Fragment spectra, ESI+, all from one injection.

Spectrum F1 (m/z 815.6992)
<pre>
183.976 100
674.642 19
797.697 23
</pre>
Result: Tentative composition C47H96N2O6P+. A better scan would help confirm this. Eluted at 1512 s.

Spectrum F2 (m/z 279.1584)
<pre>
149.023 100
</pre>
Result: Likely formula C16H22O4 ([M+H]+, ion C16H23O4+). Eluted at 1546 s.
Peak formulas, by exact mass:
- 149.023 C8H5O3+ (C8H18O lost)
Structure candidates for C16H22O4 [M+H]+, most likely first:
- Dibutyl phthalate, CCCCOC(=O)c1ccccc1C(=O)OCCCC: 27%
- Diisobutyl phthalate, CC(C)COC(=O)c1ccccc1C(=O)OCC(C)C: 8%
- Octyl hydrogen phthalate, CCCCCCCCOC(=O)c1ccccc1C(=O)O: 7%
- something else: 58%

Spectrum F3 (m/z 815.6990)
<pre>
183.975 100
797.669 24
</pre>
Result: Tentative composition C47H96N2O6P+. A better scan would help confirm this. Eluted at 1527 s.

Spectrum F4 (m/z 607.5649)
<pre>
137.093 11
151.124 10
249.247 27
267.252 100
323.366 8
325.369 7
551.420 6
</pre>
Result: Ion formula C39H75O4+; adduct and structure open. A better scan would help confirm this. Eluted at 1502 s.

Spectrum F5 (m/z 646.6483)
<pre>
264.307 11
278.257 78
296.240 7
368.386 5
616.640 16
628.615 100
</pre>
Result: Tentatively the lipid Cer 43:1;O2 (C43H85NO3, [M+H-H2O]+). Eluted at 1531 s.
Peak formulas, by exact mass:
- 616.640 C42H82NO+ (CH2O lost)
- 628.615 C43H80O2+•

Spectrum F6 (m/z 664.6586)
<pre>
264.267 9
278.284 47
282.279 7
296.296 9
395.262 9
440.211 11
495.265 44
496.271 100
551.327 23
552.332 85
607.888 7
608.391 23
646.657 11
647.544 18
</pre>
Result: Tentative composition C43H86NO3+. Much of the strong signal is not assigned to this ion. Eluted at 1531 s.

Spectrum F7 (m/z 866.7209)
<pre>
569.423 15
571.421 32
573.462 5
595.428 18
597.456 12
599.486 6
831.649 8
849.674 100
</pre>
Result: Ion formula C55H96NO6+; adduct and structure open. A better scan would help confirm this. Much of the strong signal is not assigned to this ion. Eluted at 1553 s.

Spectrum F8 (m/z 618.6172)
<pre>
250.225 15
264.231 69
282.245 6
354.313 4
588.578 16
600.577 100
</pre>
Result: Ion formula C41H80NO2+; adduct and structure open. A better scan would help confirm this. Much of the strong signal is not assigned to this ion. Eluted at 1502 s.

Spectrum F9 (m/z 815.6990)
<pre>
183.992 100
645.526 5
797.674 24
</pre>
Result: Likely the lipid SM 42:1;O2 (C47H95N2O6P, [M+H]+). A better scan would help confirm this. Eluted at 1502 s.
Peak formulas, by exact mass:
- 183.992 C7H5O4P+•

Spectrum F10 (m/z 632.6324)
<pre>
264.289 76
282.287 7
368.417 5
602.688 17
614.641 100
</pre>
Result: Tentative composition C42H82NO2+. A better scan would help confirm this. Much of the strong signal is not assigned to this ion. Eluted at 1529 s.

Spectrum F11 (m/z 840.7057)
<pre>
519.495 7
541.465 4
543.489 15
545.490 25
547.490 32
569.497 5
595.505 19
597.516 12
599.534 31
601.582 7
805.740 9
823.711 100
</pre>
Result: Tentative composition C53H94NO6+. A better scan would help confirm this. Eluted at 1556 s.

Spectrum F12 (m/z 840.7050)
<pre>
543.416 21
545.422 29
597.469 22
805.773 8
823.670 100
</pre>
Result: Tentative composition C53H94NO6+. Eluted at 1547 s.

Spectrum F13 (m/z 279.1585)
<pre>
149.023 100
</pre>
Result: Likely formula C16H22O4 ([M+H]+, ion C16H23O4+). Eluted at 1507 s.
Peak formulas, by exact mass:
- 149.023 C8H5O3+ (C8H18O lost)
Structure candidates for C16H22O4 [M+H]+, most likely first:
- Dibutyl phthalate, CCCCOC(=O)c1ccccc1C(=O)OCCCC: 30%
- Diisobutyl phthalate, CC(C)COC(=O)c1ccccc1C(=O)OCC(C)C: 11%
- MEHP, CCCCC(CC)COC(=O)c1ccccc1C(=O)O: 7%
- Octyl hydrogen phthalate, CCCCCCCCOC(=O)c1ccccc1C(=O)O: 5%
- something else: 47%

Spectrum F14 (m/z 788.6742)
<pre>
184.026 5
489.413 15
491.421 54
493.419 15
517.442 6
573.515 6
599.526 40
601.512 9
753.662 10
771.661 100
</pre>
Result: Ion formula C49H90NO6+; adduct and structure open. A better scan would help confirm this. Much of the strong signal is not assigned to this ion. Eluted at 1534 s.

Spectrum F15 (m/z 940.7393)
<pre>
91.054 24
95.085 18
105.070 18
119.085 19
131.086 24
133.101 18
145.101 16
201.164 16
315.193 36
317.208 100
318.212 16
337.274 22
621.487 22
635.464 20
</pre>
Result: Ion formula C61H98NO6+; adduct and structure open. Eluted at 1543 s.
Peak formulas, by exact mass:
- 91.054 C7H7+
- 95.085 C7H11+
- 105.070 C8H9+
- 119.085 C9H11+
- 131.086 C10H11+
- 133.101 C10H13+
- 145.101 C11H13+
- 201.164 C15H21+
- 337.274 C21H37O3+
- 621.487 C41H65O4+
- 635.464 C41H63O5+

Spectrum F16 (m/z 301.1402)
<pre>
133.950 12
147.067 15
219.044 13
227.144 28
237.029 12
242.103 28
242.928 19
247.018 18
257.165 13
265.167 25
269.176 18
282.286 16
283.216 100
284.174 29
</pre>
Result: Tentative composition C16H22NaO4+. A better scan would help confirm this. Much of the strong signal is not assigned to this ion. Eluted at 1535 s.

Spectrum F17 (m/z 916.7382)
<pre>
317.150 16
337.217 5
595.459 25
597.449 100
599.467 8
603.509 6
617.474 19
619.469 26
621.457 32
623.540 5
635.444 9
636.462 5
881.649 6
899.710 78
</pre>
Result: Tentative composition C59H98NO6+. Class: Glycerolipids. Eluted at 1551 s.
Peak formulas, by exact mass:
- 337.217 C23H29O2+
- 595.459 C38H61NO4+•
- 597.449 C38H61O5+
- 599.467 C38H63O5+
- 619.469 C41H63O4+
- 623.540 C42H71O3+
- 636.462 C40H62NO5+
- 899.710 C59H95O6+ (NH3 lost)

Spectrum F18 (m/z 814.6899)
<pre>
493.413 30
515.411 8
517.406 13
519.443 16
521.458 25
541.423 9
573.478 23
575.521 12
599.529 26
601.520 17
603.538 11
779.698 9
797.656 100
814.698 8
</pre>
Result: Ion formula C51H92NO6+; adduct and structure open. Eluted at 1553 s.

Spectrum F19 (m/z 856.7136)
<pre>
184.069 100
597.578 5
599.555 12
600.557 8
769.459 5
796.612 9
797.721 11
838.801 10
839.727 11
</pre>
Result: Tentative composition C50H99NO7P+. Eluted at 1500 s.

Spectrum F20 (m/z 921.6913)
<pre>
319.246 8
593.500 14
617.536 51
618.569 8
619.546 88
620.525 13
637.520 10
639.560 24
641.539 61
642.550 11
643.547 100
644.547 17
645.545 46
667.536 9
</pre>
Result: Tentative composition C59H94NaO6+. A better scan would help confirm this. Eluted at 1558 s.

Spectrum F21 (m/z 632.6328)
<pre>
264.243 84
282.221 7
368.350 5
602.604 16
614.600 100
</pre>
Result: Reads as inorganic or metal-containing ion. Eluted at 1517 s.

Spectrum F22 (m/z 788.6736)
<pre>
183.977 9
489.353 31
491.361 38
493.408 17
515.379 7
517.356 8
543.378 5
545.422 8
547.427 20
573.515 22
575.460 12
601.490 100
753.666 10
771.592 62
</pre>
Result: Tentative composition C49H90NO6+. A better scan would help confirm this. Much of the strong signal is not assigned to this ion. Eluted at 1546 s.

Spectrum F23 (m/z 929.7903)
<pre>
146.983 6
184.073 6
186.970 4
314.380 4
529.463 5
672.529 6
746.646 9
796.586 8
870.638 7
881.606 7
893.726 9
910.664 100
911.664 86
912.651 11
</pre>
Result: Tentative composition C57H105N2O7+. Another ion of the same compound would help confirm this. Eluted at 1525 s.

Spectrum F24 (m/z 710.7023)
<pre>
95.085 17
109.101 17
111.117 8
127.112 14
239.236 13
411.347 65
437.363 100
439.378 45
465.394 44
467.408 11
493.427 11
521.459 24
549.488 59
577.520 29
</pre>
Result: Tentative composition C45H92NO4+. Much of the strong signal is not assigned to this ion. Eluted at 1521 s.

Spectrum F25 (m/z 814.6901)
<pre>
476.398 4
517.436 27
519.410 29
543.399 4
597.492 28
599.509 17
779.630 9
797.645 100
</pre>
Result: Ion formula C51H92NO6+; adduct and structure open. Much of the strong signal is not assigned to this ion. Eluted at 1542 s.

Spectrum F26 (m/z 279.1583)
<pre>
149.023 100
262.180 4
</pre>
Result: Likely formula C16H22O4 ([M+H]+, ion C16H23O4+). Eluted at 1536 s.
Peak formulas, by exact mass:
- 149.023 C8H5O3+ (C8H18O lost)
Structure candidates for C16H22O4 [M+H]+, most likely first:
- Dibutyl phthalate, CCCCOC(=O)c1ccccc1C(=O)OCCCC: 27%
- Diisobutyl phthalate, CC(C)COC(=O)c1ccccc1C(=O)OCC(C)C: 9%
- Octyl hydrogen phthalate, CCCCCCCCOC(=O)c1ccccc1C(=O)O: 7%
- something else: 57%

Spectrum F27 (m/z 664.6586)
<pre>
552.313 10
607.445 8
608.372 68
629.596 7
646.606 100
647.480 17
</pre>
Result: Ion formula C43H86NO3+; adduct and structure open. A better scan would help confirm this. Much of the strong signal is not assigned to this ion. Eluted at 1532 s.

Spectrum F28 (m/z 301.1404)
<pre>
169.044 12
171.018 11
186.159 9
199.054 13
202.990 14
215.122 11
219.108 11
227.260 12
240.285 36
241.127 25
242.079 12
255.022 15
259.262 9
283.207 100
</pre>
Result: Tentative composition C16H22NaO4+. A better scan would help confirm this. Eluted at 1514 s.

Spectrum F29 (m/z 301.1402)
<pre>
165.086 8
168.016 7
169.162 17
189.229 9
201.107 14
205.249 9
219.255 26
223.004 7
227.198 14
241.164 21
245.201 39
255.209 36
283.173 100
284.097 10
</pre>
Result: Tentative composition C16H22NaO4+. A better scan would help confirm this. Much of the strong signal is not assigned to this ion. Eluted at 1525 s.

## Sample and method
Source: Homo sapiens
Acquired on: LTQ Velos ETD
Run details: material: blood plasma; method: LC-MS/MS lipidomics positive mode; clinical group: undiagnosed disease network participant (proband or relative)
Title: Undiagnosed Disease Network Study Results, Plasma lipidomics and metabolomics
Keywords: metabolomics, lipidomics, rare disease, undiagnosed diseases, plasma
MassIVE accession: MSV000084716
